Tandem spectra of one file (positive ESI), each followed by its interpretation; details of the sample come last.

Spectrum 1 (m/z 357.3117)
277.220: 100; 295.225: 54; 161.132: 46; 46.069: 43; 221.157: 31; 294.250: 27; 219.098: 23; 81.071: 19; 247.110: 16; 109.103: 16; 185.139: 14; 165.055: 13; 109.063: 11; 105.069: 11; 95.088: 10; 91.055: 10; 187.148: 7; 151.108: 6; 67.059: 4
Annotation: Small ions: 109.103 C8H13+, 91.055 C7H7+, 81.071 C6H9+. RT 334 s.

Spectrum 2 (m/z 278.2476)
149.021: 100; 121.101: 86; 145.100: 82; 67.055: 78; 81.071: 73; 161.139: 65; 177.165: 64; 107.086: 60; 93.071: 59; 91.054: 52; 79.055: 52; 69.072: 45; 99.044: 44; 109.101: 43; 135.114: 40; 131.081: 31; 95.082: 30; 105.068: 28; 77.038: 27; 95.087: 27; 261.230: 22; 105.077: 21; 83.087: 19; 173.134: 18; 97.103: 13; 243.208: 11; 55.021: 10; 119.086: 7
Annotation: Tentative composition C18H32NO+. RT 335 s.
Peaks: m/z 67.055 C5H7+; m/z 77.038 C6H5+; m/z 79.055 C6H7+; m/z 81.071 C6H9+; m/z 83.087 C6H11+; m/z 91.054 C7H7+; m/z 93.071 C7H9+; m/z 95.087 C7H11+; m/z 97.103 C7H13+; m/z 107.086 C8H11+; m/z 109.101 C8H13+; m/z 119.086 C9H11+; m/z 121.101 C9H13+; m/z 145.100 C11H13+; m/z 177.165 C13H21+

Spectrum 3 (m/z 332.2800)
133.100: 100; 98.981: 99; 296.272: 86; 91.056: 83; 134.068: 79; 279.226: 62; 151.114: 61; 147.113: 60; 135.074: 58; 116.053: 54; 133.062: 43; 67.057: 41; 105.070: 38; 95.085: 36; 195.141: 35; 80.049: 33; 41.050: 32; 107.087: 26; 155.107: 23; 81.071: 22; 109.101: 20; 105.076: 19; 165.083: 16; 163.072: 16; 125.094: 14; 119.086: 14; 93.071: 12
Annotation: Tentative composition C18H38NO4+. This scan alone may not settle the call. RT 335 s.

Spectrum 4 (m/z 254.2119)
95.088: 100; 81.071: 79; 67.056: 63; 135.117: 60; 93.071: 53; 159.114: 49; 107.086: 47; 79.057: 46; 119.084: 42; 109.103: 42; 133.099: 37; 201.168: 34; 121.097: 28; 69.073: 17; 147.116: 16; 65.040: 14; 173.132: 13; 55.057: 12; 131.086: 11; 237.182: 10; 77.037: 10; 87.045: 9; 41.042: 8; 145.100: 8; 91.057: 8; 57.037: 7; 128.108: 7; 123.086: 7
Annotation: Composition C15H28NO2+; not identified further. This scan alone may not settle the call. RT 338 s.

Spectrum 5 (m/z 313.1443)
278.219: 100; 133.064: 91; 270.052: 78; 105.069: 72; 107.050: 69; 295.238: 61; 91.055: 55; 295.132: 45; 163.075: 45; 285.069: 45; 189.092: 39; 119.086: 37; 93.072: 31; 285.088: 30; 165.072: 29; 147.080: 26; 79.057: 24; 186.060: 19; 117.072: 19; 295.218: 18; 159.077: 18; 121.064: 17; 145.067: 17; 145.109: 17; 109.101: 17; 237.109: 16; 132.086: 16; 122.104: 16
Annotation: Likely formula C19H20O4 ([M+H]+, ion C19H21O4+). Some main peaks are unassigned, so the spectrum may be mixed. RT 338 s.

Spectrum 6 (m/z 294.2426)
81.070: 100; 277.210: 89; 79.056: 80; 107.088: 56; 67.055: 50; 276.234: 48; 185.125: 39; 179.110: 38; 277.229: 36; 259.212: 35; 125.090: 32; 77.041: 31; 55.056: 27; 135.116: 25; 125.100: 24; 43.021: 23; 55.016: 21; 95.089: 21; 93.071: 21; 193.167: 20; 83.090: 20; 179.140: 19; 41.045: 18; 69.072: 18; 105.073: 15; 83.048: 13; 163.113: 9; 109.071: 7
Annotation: Mass differences fit H2O to 276.234. Small ions: 93.071 C7H9+, 81.070 C6H9+, 79.056 C6H7+, 69.072 C5H9+, 67.055 C5H7+, 55.056 C4H7+, 55.016 C3H3O+. RT 338 s.

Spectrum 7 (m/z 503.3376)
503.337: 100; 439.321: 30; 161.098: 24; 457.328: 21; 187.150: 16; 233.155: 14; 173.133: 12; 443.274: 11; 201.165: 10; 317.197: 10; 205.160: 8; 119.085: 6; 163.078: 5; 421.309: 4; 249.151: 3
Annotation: Likely formula C30H46O6 ([M+H]+, ion C30H47O6+). RT 341 s.
Structure candidates for C30H46O6 [M+H]+, most likely first: CC1CCC2(C(=O)O)CCC3(C(=O)O)C(=CCC4C5(C)CC(O)C(O)C(C)(C)C5CCC43C)C2C1C 0.17; CC1CCC2(C(=O)O)CCC3(C)C(=CCC4C5(C)C(=O)C(O)C(O)C(C)(C)C5CCC43C)C2C1(C)O 0.06; something else 0.77
Peaks: m/z 119.085 C9H11+; m/z 161.098 C11H13O+; m/z 173.133 C13H17+; m/z 187.150 C14H19+; m/z 201.165 C15H21+; m/z 205.160 C14H21O+; m/z 233.155 C15H21O2+; m/z 249.151 C15H21O3+; m/z 317.197 C16H29O6+; m/z 421.309 C29H41O2+ (CH6O4 lost); m/z 439.321 C29H43O3+ (CH2O2 + H2O lost); m/z 457.328 C29H45O4+ (CH2O2 lost); m/z 503.337 precursor

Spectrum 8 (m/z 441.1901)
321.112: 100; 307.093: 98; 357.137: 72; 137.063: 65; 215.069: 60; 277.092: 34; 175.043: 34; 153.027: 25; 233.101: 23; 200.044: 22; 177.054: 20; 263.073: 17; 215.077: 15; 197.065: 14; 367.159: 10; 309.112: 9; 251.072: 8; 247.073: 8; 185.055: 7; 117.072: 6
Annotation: Tentatively COc1cc(C2Oc3c(OC)cc(C=CC=O)cc3C2COC(=O)CC(C)C)ccc1O or a related isomer (C25H28O7, [M+H]+). This scan alone may not settle the call. RT 341 s.
Structure candidates for C25H28O7 [M+H]+, most likely first: COc1cc(C2Oc3c(OC)cc(C=CC=O)cc3C2COC(=O)CC(C)C)ccc1O 0.35; something else 0.65
Peaks: m/z 177.054 C10H9O3+; m/z 197.065 C6H13O7+; m/z 215.069 C13H11O3+; m/z 233.101 C10H17O6+; m/z 251.072 C16H11O3+; m/z 263.073 C17H11O3+; m/z 309.112 C19H17O4+; m/z 321.112 C20H17O4+; m/z 357.137 C20H21O6+ (C5H8O lost)

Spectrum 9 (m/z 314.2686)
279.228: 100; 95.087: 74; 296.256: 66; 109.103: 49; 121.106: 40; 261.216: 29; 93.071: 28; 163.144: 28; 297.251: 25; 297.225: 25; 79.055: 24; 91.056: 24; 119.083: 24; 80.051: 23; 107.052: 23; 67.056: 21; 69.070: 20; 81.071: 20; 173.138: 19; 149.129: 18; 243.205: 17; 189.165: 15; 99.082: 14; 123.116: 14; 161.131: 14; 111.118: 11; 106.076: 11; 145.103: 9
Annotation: Tentative composition C18H36NO3+. RT 342 s.

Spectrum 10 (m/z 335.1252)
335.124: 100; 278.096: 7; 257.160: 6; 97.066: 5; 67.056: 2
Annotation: Tentative composition C19H20NaO4+. Another ion of the same compound would help confirm this. RT 342 s.

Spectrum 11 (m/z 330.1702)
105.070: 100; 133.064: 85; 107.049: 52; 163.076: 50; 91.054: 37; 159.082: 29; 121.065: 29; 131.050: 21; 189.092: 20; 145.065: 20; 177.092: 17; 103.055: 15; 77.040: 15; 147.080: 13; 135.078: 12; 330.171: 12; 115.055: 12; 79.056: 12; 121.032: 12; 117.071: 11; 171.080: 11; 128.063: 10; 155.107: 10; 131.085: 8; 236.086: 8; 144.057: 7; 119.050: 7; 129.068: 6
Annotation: Tentatively c1cc(OCC2CO2)ccc1Cc1ccc(OCC2CO2)cc1 or a related isomer (C19H20O4, [M+NH4]+). Likely class: Benzene and substituted derivatives. RT 343 s.
Structure candidates for C19H20O4 [M+NH4]+, most likely first: c1cc(OCC2CO2)ccc1Cc1ccc(OCC2CO2)cc1 0.30; c1ccc(OCC2CO2)c(Cc2ccccc2OCC2CO2)c1 0.12; c1ccc(OCC2CO2)c(Cc2ccc(OCC3CO3)cc2)c1 0.07; something else 0.51
Peaks: m/z 77.040 C6H5+; m/z 91.054 C7H7+; m/z 103.055 C8H7+; m/z 105.070 C8H9+; m/z 107.049 C7H7O+; m/z 115.055 C9H7+; m/z 117.071 C9H9+; m/z 119.050 C8H7O+; m/z 121.065 C8H9O+; m/z 131.050 C9H7O+; m/z 131.085 C10H11+; m/z 133.064 C9H9O+; m/z 145.065 C10H9O+; m/z 147.080 C10H11O+; m/z 155.107 C9H15O2+; m/z 159.082 C11H11O+; m/z 163.076 C10H11O2+; m/z 171.080 C12H11O+; m/z 177.092 C11H13O2+; m/z 189.092 C12H13O2+; m/z 330.171 precursor

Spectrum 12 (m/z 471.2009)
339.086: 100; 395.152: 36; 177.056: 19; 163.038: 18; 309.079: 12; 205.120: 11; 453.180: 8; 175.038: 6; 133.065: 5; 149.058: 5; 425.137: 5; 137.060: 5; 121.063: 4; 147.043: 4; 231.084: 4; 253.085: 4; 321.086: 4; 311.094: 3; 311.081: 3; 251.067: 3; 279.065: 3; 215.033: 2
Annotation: Tentative composition C26H31O8+. RT 343 s.
Peaks: m/z 133.065 C9H9O+; m/z 137.060 C8H9O2+; m/z 147.043 C9H7O2+; m/z 163.038 C9H7O3+; m/z 175.038 C10H7O3+; m/z 177.056 C10H9O3+; m/z 309.079 C18H13O5+; m/z 339.086 C19H15O6+; m/z 395.152 C23H23O6+ (C3H8O2 lost)

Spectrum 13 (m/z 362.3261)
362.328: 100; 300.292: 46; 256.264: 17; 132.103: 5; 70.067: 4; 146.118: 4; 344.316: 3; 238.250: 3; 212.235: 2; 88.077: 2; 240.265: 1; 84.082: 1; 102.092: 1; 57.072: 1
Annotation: Tentatively CCCCCCCCCCCCN(CCOCCO)CCOCCO or a related isomer (C20H43NO4, [M+H]+). Likely class: Organonitrogen compounds. RT 343 s.
Structure candidates for C20H43NO4 [M+H]+, most likely first: CCCCCCCCCCCCN(CCOCCO)CCOCCO 0.55; something else 0.45
Peaks: m/z 70.067 C4H8N+; m/z 132.103 C6H14NO2+; m/z 146.118 C7H16NO2+; m/z 256.264 C16H34NO+; m/z 300.292 C18H38NO2+ (C2H6O2 lost); m/z 344.316 C20H42NO3+ (H2O lost); m/z 362.328 precursor

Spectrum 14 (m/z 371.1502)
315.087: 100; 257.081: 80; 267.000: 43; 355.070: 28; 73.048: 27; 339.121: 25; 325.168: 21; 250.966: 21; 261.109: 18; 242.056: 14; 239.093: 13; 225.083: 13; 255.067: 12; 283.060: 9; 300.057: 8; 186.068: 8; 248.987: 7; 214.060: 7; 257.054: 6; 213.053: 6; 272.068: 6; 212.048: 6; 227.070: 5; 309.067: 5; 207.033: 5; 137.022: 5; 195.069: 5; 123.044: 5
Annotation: Likely formula C21H22O6 ([M+H]+, ion C21H23O6+). RT 350 s.
Peaks: m/z 123.044 C7H7O2+; m/z 137.022 C7H5O3+; m/z 213.053 C13H9O3+; m/z 227.070 C14H11O3+; m/z 239.093 C12H15O5+; m/z 255.067 C15H11O4+; m/z 257.081 C15H13O4+; m/z 283.060 C16H11O5+ (C5H12O lost); m/z 315.087 C17H15O6+ (C4H8 lost); m/z 339.121 C20H19O5+ (CH4O lost)

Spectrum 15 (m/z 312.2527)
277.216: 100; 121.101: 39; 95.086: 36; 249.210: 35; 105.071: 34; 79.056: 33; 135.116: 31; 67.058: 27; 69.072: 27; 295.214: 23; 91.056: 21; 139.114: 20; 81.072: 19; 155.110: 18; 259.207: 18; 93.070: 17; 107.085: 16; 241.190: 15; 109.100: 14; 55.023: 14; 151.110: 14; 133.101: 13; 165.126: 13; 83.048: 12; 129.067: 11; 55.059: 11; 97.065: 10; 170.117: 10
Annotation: Likely formula C16H35NO3 ([M+Na]+, ion C16H35NNaO3+). Likely class: Organonitrogen compounds. Another ion of the same compound would help confirm this. RT 351 s.
Peaks: m/z 93.070 C7H9+; m/z 95.086 C7H11+; m/z 97.065 C6H9O+; m/z 105.071 C8H9+; m/z 107.085 C8H11+; m/z 121.101 C9H13+; m/z 133.101 C10H13+; m/z 151.110 C8H16NaO+; m/z 165.126 C9H18NaO+

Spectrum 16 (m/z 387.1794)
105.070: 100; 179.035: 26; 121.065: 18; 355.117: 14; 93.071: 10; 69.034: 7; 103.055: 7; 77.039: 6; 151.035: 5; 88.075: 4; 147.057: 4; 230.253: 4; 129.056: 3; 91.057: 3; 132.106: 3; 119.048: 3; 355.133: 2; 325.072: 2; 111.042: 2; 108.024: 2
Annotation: Likely formula C22H26O6 ([M+H]+, ion C22H27O6+). RT 352 s.
Structure candidates for C22H26O6 [M+H]+, most likely first: Cc1ccc(C2OC3COC(c4ccc(C)cc4)OC3C(C(O)CO)O2)cc1 0.51; Cc1ccc(C2OCC(C3OC(c4ccc(C)cc4)OC3C(O)CO)O2)cc1 0.05; Cc1ccc(C2OCC(C(O)C(O)C3COC(c4ccc(C)cc4)O3)O2)cc1 0.04; something else 0.40
Peaks: m/z 69.034 C4H5O+; m/z 77.039 C6H5+; m/z 93.071 C7H9+; m/z 103.055 C8H7+; m/z 105.070 C8H9+; m/z 121.065 C8H9O+; m/z 179.035 C9H7O4+

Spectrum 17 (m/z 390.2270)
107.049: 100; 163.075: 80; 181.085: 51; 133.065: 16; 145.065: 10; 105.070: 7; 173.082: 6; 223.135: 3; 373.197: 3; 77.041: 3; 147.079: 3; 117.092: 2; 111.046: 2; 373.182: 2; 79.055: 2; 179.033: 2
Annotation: Likely formula C22H28O5 ([M+NH4]+, ion C22H32NO5+). Likely class: Benzene and substituted derivatives. RT 352 s.
Structure candidates for C22H28O5 [M+NH4]+, most likely first: CC(C)OCC(O)COc1ccc(Cc2ccc(OCC3CO3)cc2)cc1 (in silico) 0.16; something else 0.84
Peaks: m/z 105.070 C8H9+; m/z 107.049 C7H7O+; m/z 133.065 C9H9O+; m/z 145.065 C10H9O+; m/z 163.075 C10H11O2+; m/z 173.082 C8H13O4+; m/z 181.085 C10H13O3+

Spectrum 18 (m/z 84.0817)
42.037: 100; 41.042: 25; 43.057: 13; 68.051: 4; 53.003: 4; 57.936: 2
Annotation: Tentative composition C5H10N+. Another ion of the same compound would help confirm this. Some main peaks are unassigned, so the spectrum may be mixed. RT 353 s.

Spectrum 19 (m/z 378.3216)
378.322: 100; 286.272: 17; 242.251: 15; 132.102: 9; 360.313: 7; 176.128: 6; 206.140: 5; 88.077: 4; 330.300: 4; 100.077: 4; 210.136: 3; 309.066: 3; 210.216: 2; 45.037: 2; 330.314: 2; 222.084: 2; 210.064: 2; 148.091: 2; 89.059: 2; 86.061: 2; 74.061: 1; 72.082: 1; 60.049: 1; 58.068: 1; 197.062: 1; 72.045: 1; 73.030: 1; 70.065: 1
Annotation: Likely formula C20H44NO5 ([M]+, ion C20H44NO5+). RT 353 s.
Structure candidates for C20H44NO5 [M]+, most likely first: CCCCCCCCCCCC[N+](CCO)(CC(O)CO)CC(O)CO (in silico) 0.16; something else 0.84
Peaks: m/z 72.045 C3H6NO+; m/z 72.082 C4H10N+; m/z 74.061 C3H8NO+; m/z 86.061 C4H8NO+; m/z 88.077 C4H10NO+; m/z 100.077 C5H10NO+; m/z 132.102 C6H14NO2+; m/z 176.128 C8H18NO3+; m/z 206.140 C9H20NO4+; m/z 210.136 C8H20NO5+; m/z 242.251 C15H32NO+; m/z 286.272 C17H36NO2+ (C3H8O3 lost); m/z 330.300 C19H40NO3+ (CH4O2 lost); m/z 360.313 C20H42NO4+ (H2O lost); m/z 378.322 precursor

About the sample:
Source given for the study: unidentified soil organisms
MS platform: TripleTOF 5600
Method: positive mode, TripleTOF 5600
Material: soil
Title: Nitrogen deposition soil samples
